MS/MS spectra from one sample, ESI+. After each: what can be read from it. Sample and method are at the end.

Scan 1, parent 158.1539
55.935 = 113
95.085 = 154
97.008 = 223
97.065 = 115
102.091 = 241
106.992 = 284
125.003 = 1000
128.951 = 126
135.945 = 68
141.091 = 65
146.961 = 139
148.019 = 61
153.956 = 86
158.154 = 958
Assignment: Tentative composition C9H20NO+. Some main peaks are unassigned, so the spectrum may be mixed. RT 2.4 min.

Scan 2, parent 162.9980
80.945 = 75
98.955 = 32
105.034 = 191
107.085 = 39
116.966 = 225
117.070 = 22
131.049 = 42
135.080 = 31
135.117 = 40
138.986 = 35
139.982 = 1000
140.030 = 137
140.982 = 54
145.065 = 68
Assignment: Reads as inorganic or metal-containing ion. This scan alone may not settle the call. RT 2.4 min.

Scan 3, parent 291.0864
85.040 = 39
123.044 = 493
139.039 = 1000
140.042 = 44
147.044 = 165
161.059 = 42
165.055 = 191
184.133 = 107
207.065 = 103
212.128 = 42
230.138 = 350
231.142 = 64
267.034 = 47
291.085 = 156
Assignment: Likely epicatechin, Oc1cc(O)c2c(c1)OC(c1ccc(O)c(O)c1)C(O)C2 (C15H14O6, [M+H]+). Class: Flavonoids. RT 2.4 min.
Annotated peaks: 123.044 C7H7O2+; 139.039 C7H7O3+; 147.044 C9H7O2+; 161.059 C10H9O2+; 165.055 C9H9O3+; 207.065 C11H11O4+ loss of C4H4O2; 291.085 C15H15O6+ (precursor)
Chance of each structure for C15H14O6 [M+H]+: 80% epicatechin, Oc1cc(O)c2c(c1)OC(c1ccc(O)c(O)c1)C(O)C2; 20% other

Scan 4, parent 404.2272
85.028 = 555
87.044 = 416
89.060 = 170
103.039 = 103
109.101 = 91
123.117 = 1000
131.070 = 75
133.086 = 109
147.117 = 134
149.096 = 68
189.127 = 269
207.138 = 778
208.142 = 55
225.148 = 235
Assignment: Tentatively CC(=O)C=C(O)C1=C(C)CC(OC2OC(CO)C(O)C(O)C2O)CC1(C)C or a related isomer (C19H30O8, [M+NH4]+). RT 2.4 min.
Annotated peaks: 85.028 C4H5O2+; 87.044 C4H7O2+; 89.060 C4H9O2+; 103.039 C4H7O3+; 109.101 C8H13+; 123.117 C9H15+; 131.070 C6H11O3+; 133.086 C6H13O3+; 147.117 C11H15+; 149.096 C10H13O+; 189.127 C13H17O+; 207.138 C13H19O2+; 225.148 C13H21O3+
Chance of each structure for C19H30O8 [M+NH4]+: 30% CC(=O)C=C(O)C1=C(C)CC(OC2OC(CO)C(O)C(O)C2O)CC1(C)C; 5% CC(=O)C=CC12OC1(C)CC(OC1OC(CO)C(O)C(O)C1O)CC2(C)C; 4% Citroside A, CC(=O)C=C=C1C(C)(C)CC(O)CC1(C)OC1OC(CO)C(O)C(O)C1O; 61% other

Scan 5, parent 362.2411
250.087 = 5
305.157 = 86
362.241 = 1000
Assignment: Composition C18H33N3NaO3+; not identified further. Another ion of the same compound would help confirm this. RT 2.4 min.

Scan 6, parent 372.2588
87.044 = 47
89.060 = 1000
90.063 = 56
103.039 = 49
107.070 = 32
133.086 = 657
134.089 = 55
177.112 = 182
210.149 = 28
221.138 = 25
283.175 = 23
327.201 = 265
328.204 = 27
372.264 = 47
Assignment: C16H38NO8+; most likely C16H34O8 as [M+NH4]+. No structure assigned. Class: Organooxygen compounds. RT 2.5 min.
Annotated peaks: 87.044 C4H7O2+; 89.060 C4H9O2+; 103.039 C4H7O3+; 133.086 C6H13O3+; 177.112 C8H17O4+; 327.201 C14H31O8+ loss of C2H7N
Chance of each structure for C16H34O8 [M+NH4]+: 30% CCOCCOCCOCCOCCOCCOCCOCCO; 5% CCC(O)COCCOCCOCCOCCOCCOCCO; 65% other

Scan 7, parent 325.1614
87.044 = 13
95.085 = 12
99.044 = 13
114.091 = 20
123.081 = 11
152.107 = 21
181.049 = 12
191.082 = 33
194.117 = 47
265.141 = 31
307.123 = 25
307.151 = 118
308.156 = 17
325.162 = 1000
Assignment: C15H26NaO6+; most likely C15H26O6 as [M+Na]+. No structure assigned. This scan alone may not settle the call. RT 2.5 min.
Annotated peaks: 87.044 C4H7O2+; 95.085 C7H11+; 99.044 C5H7O2+; 123.081 C8H11O+; 265.141 C13H22NaO4+ loss of C2H4O2; 307.151 C15H24NaO5+ loss of H2O; 325.162 C15H26NaO6+ (precursor)

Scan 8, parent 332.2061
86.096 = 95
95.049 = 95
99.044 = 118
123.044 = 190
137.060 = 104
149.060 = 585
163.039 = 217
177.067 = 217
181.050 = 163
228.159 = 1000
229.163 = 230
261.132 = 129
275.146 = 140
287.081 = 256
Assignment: Tentative composition C16H30NO6+. This scan alone may not settle the call. RT 2.5 min.
Annotated peaks: 95.049 C6H7O+; 99.044 C5H7O2+; 123.044 C7H7O2+; 137.060 C8H9O2+; 149.060 C9H9O2+; 163.039 C9H7O3+; 181.050 C9H9O4+; 228.159 C12H22NO3+; 261.132 C12H21O6+ loss of C4H9N

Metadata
Instrument: Q Exactive
Run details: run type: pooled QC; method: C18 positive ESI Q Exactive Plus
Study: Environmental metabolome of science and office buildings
